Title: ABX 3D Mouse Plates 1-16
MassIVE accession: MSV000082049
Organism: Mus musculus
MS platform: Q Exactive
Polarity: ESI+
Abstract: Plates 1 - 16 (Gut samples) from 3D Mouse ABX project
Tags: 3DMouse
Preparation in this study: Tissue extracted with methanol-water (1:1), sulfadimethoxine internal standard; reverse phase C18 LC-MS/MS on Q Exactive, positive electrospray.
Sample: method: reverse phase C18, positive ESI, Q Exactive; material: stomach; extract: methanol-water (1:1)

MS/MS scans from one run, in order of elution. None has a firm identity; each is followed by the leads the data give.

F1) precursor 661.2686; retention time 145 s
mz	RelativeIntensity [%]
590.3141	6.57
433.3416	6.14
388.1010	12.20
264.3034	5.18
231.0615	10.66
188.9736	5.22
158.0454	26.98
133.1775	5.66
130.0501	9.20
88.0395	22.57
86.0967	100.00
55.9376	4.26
C26H41N6O14+; most likely C26H40N6O14 as [M+H]+. No structure assigned. Likely class: Carboxylic acids and derivatives. A better scan would help confirm this. Confidence 0.87.
Peak formulas, by exact mass: m/z 388.1010 C16H20O11+• | m/z 231.0615 C8H11N2O6+ | m/z 158.0454 C6H8NO4+ | m/z 130.0501 C5H8NO3+ | m/z 88.0395 C3H6NO2+ | m/z 86.0967 C5H12N+
Chance of each structure for C26H40N6O14 [M+H]+: 16% CCC(C)C(NC(=O)C(CC(=O)O)NC(=O)C(CC(=O)O)NC(=O)C(CC(=O)O)NC(C)=O)C(=O)NC(C)C(=O)NC(C)C(=O)O (in silico) | 84% other

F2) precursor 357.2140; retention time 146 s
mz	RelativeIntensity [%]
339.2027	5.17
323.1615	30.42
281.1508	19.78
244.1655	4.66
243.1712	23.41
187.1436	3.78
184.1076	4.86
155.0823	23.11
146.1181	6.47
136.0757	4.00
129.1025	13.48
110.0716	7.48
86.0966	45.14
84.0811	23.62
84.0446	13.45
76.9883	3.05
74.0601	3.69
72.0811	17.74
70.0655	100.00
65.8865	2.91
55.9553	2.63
C16H29N4O5+; most likely C16H28N4O5 as [M+H]+. No structure assigned. Confidence 0.88.
Peak formulas, by exact mass: m/z 339.2027 C16H27N4O4+ (H2O lost) | m/z 281.1508 C14H21N2O4+ (C2H8N2O lost) | m/z 244.1655 C11H22N3O3+ | m/z 243.1712 C12H23N2O3+ | m/z 184.1076 C8H14N3O2+ | m/z 155.0823 C7H11N2O2+ | m/z 146.1181 C7H16NO2+ | m/z 136.0757 C8H10NO+ | m/z 129.1025 C6H13N2O+ | m/z 110.0716 C5H8N3+ | m/z 86.0966 C5H12N+ | m/z 84.0811 C5H10N+ | m/z 84.0446 C4H6NO+ | m/z 72.0811 C4H10N+ | m/z 70.0655 C4H8N+

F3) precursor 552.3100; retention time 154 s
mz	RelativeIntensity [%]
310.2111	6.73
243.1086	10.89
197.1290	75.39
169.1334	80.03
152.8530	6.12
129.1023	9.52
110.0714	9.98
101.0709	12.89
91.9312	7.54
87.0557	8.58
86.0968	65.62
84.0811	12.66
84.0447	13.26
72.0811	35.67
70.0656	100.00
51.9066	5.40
Small ions: 129.1023 C6H13N2O+, 110.0714 C5H8N3+, 101.0709 C4H9N2O+, 87.0557 C3H7N2O+, 86.0968 C5H12N+, 84.0811 C5H10N+, 84.0447 C4H6NO+, 72.0811 C4H10N+, 70.0656 C4H8N+. Formula candidates: C28H46N3O6S+ (score 0.38, explains 90%).

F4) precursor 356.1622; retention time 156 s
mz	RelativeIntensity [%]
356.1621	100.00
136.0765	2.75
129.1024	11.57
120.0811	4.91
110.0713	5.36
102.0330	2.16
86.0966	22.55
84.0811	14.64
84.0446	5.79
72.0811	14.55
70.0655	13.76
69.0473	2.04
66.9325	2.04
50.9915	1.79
C14H27N3NaO4S+; most likely C14H27N3O4S as [M+Na]+. No structure assigned. Confidence 0.90.
Peak formulas, by exact mass: m/z 356.1621 C14H27N3NaO4S+ precursor | m/z 136.0765 C8H10NO+ | m/z 129.1024 C6H13N2O+ | m/z 120.0811 C8H10N+ | m/z 110.0713 C5H8N3+ | m/z 86.0966 C5H12N+ | m/z 84.0811 C5H10N+ | m/z 84.0446 C4H6NO+ | m/z 72.0811 C4H10N+ | m/z 70.0655 C4H8N+
Chance of each structure for C14H27N3O4S [M+Na]+: 10% Ala-Ile-Met, CCC(C)C(NC(=O)C(C)N)C(=O)NC(CCSC)C(=O)O | 5% Ala-Leu-Met, CSCCC(NC(=O)C(CC(C)C)NC(=O)C(C)N)C(=O)O | 85% other

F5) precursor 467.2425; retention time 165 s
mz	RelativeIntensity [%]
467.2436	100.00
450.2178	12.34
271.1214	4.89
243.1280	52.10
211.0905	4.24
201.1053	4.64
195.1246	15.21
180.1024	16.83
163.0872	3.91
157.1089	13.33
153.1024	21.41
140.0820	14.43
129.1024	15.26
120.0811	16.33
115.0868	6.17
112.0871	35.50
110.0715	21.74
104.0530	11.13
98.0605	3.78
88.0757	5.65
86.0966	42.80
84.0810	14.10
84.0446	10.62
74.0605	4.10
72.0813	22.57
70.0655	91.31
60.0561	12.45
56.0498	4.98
Mass differences fit NH3 to 450.2178. Small ions: 153.1024 C8H13N2O+, 140.0820 C6H10N3O+, 129.1024 C6H13N2O+, 120.0811 C8H10N+, 115.0868 C5H11N2O+, 112.0871 C5H10N3+, 110.0715 C5H8N3+, 88.0757 C4H10NO+, 86.0966 C5H12N+, 84.0810 C5H10N+, 84.0446 C4H6NO+, 72.0813 C4H10N+, 70.0655 C4H8N+, 56.0498 C3H6N+. Formula candidates: C21H35N6O4S+ (score 0.17, explains 100%).

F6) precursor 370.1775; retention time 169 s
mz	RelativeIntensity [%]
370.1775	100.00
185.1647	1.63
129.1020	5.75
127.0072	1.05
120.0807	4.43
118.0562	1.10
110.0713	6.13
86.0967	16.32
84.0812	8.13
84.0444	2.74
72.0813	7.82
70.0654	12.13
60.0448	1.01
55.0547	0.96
Ion formula probably C20H24N3O4+. Another ion of the same compound would help confirm this. Confidence 0.71.
Peak formulas, by exact mass: m/z 370.1775 C20H24N3O4+ precursor | m/z 129.1020 C6H13N2O+ | m/z 120.0807 C8H10N+ | m/z 110.0713 C5H8N3+ | m/z 86.0967 C5H12N+ | m/z 84.0812 C5H10N+ | m/z 84.0444 C4H6NO+ | m/z 72.0813 C4H10N+ | m/z 70.0654 C4H8N+ | m/z 60.0448 C2H6NO+ | m/z 55.0547 C4H7+

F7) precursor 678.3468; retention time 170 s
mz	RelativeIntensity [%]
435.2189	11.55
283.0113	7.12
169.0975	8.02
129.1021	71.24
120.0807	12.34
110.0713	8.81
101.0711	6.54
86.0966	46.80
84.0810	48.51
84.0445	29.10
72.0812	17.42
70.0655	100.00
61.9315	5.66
C31H48N7O10+; most likely C31H47N7O10 as [M+H]+. No structure assigned. Likely class: Polypeptides. Confidence 0.90.
Peak formulas, by exact mass: m/z 169.0975 C8H13N2O2+ | m/z 129.1021 C6H13N2O+ | m/z 120.0807 C8H10N+ | m/z 110.0713 C5H8N3+ | m/z 101.0711 C4H9N2O+ | m/z 86.0966 C5H12N+ | m/z 84.0810 C5H10N+ | m/z 84.0445 C4H6NO+ | m/z 72.0812 C4H10N+ | m/z 70.0655 C4H8N+
Chance of each structure for C31H47N7O10 [M+H]+: 18% CC(NC(=O)C1CCCN1C(=O)C(CO)NC(=O)C(NC(=O)CN)C(C)C)C(=O)NC(C(=O)NC(Cc1ccccc1)C(=O)O)C(C)O (in silico) | 82% other

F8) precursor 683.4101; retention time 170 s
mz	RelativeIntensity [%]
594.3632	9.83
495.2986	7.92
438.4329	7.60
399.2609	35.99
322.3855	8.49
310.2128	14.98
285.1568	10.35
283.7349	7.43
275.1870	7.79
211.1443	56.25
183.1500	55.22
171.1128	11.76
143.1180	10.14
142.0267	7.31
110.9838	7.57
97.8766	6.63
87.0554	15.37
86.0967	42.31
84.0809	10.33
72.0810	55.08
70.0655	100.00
Ion formula probably C31H55N8O9+. Confidence 0.69.
Peak formulas, by exact mass: m/z 594.3632 C28H48N7O7+ (C3H7NO2 lost) | m/z 310.2128 C16H28N3O3+ | m/z 211.1443 C11H19N2O2+ | m/z 183.1500 C10H19N2O+ | m/z 171.1128 C8H15N2O2+ | m/z 143.1180 C7H15N2O+ | m/z 87.0554 C3H7N2O+ | m/z 86.0967 C5H12N+ | m/z 84.0809 C5H10N+ | m/z 72.0810 C4H10N+ | m/z 70.0655 C4H8N+

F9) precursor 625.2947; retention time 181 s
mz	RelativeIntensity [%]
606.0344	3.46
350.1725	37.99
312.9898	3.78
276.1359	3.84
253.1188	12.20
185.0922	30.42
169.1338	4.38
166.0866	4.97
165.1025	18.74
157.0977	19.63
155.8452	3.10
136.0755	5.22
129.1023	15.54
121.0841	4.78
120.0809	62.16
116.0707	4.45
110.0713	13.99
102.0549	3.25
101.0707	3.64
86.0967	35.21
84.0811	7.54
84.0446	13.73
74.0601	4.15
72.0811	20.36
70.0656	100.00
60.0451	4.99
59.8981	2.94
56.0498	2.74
Tentatively NC(=O)CCC(NC(=O)C(N)Cc1ccccc1)C(=O)N1CCCC1C(=O)NC(CO)C(=O)NC(Cc1ccccc1)C(=O)O or a related isomer (C31H40N6O8, [M+H]+). Confidence 0.59.
Peak formulas, by exact mass: m/z 350.1725 C17H24N3O5+ | m/z 253.1188 C12H17N2O4+ | m/z 185.0922 C8H13N2O3+ | m/z 169.1338 C9H17N2O+ | m/z 166.0866 C9H12NO2+ | m/z 165.1025 C9H13N2O+ | m/z 157.0977 C7H13N2O2+ | m/z 136.0755 C8H10NO+ | m/z 129.1023 C6H13N2O+ | m/z 120.0809 C8H10N+ | m/z 116.0707 C5H10NO2+ | m/z 110.0713 C5H8N3+ | m/z 86.0967 C5H12N+ | m/z 84.0811 C5H10N+ | m/z 84.0446 C4H6NO+ | m/z 74.0601 C3H8NO+ | m/z 72.0811 C4H10N+ | m/z 70.0656 C4H8N+ | m/z 60.0451 C2H6NO+
Chance of each structure for C31H40N6O8 [M+H]+: 59% NC(=O)CCC(NC(=O)C(N)Cc1ccccc1)C(=O)N1CCCC1C(=O)NC(CO)C(=O)NC(Cc1ccccc1)C(=O)O | 41% other

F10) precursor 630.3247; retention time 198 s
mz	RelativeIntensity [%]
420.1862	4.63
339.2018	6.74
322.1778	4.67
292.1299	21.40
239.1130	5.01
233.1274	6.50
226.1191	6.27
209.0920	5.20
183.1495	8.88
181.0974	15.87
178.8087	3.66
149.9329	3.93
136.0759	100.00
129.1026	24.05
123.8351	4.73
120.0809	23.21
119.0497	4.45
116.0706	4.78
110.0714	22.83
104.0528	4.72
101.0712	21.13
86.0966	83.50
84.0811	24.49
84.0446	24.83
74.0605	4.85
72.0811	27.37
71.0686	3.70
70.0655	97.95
Small ions: 136.0759 C8H10NO+, 129.1026 C6H13N2O+, 120.0809 C8H10N+, 110.0714 C5H8N3+, 101.0712 C4H9N2O+, 86.0966 C5H12N+, 84.0811 C5H10N+, 84.0446 C4H6NO+, 72.0811 C4H10N+, 70.0655 C4H8N+.

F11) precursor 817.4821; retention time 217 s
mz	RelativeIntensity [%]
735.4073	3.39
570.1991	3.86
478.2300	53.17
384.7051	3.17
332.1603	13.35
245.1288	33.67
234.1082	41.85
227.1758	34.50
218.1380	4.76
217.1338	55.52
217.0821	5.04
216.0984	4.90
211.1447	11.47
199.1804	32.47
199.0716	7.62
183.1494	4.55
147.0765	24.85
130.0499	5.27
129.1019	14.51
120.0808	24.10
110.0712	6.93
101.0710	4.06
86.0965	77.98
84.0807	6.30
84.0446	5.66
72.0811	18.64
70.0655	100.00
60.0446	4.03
Ion formula probably C40H65N8O10+. Confidence 0.66.
Peak formulas, by exact mass: m/z 478.2300 C22H32N5O7+ | m/z 332.1603 C17H22N3O4+ | m/z 245.1288 C14H17N2O2+ | m/z 234.1082 C8H16N3O5+ | m/z 227.1758 C12H23N2O2+ | m/z 217.1338 C13H17N2O+ | m/z 217.0821 C8H13N2O5+ | m/z 216.0984 C8H14N3O4+ | m/z 211.1447 C11H19N2O2+ | m/z 199.1804 C11H23N2O+ | m/z 199.0716 C8H11N2O4+ | m/z 183.1494 C10H19N2O+ | m/z 147.0765 C5H11N2O3+ | m/z 130.0499 C5H8NO3+ | m/z 129.1019 C6H13N2O+ | m/z 120.0808 C8H10N+ | m/z 110.0712 C5H8N3+ | m/z 101.0710 C4H9N2O+ | m/z 86.0965 C5H12N+ | m/z 84.0807 C5H10N+ | m/z 84.0446 C4H6NO+ | m/z 72.0811 C4H10N+ | m/z 70.0655 C4H8N+ | m/z 60.0446 C2H6NO+

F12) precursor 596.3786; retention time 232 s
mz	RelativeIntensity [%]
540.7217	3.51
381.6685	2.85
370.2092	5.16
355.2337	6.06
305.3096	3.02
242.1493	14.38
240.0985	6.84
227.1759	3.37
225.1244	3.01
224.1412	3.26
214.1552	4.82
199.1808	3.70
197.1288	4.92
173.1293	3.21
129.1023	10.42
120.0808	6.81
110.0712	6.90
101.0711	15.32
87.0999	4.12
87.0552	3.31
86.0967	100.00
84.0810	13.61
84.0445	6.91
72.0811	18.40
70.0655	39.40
Small ions: 129.1023 C6H13N2O+, 120.0808 C8H10N+, 110.0712 C5H8N3+, 101.0711 C4H9N2O+, 86.0967 C5H12N+, 84.0810 C5H10N+, 84.0445 C4H6NO+, 72.0811 C4H10N+, 70.0655 C4H8N+.

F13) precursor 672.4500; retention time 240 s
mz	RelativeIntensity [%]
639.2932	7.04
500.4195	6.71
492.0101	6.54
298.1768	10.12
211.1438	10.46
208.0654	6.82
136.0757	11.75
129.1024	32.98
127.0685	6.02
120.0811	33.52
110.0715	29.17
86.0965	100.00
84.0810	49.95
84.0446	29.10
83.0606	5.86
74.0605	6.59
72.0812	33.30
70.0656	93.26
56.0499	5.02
Small ions: 136.0757 C8H10NO+, 129.1024 C6H13N2O+, 120.0811 C8H10N+, 110.0715 C5H8N3+, 86.0965 C5H12N+, 84.0810 C5H10N+, 84.0446 C4H6NO+, 83.0606 C4H7N2+, 74.0605 C3H8NO+, 72.0812 C4H10N+, 70.0656 C4H8N+, 56.0499 C3H6N+.

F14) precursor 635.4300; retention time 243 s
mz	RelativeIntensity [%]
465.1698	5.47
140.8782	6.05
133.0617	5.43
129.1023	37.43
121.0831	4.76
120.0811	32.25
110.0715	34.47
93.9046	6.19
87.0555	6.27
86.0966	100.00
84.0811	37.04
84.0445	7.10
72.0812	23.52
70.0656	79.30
Small ions: 129.1023 C6H13N2O+, 120.0811 C8H10N+, 110.0715 C5H8N3+, 87.0555 C3H7N2O+, 86.0966 C5H12N+, 84.0811 C5H10N+, 84.0445 C4H6NO+, 72.0812 C4H10N+, 70.0656 C4H8N+.

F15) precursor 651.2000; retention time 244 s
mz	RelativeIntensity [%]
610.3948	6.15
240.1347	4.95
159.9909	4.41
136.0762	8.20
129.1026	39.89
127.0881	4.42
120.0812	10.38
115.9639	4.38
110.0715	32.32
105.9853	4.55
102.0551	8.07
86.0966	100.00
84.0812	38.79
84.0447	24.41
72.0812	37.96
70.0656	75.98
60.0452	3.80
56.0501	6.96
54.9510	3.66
Small ions: 136.0762 C8H10NO+, 129.1026 C6H13N2O+, 120.0812 C8H10N+, 110.0715 C5H8N3+, 102.0551 C4H8NO2+, 86.0966 C5H12N+, 84.0812 C5H10N+, 84.0447 C4H6NO+, 72.0812 C4H10N+, 70.0656 C4H8N+, 56.0501 C3H6N+. Formula candidates: C24H35N4O17+ (score 0.23, explains 81%).
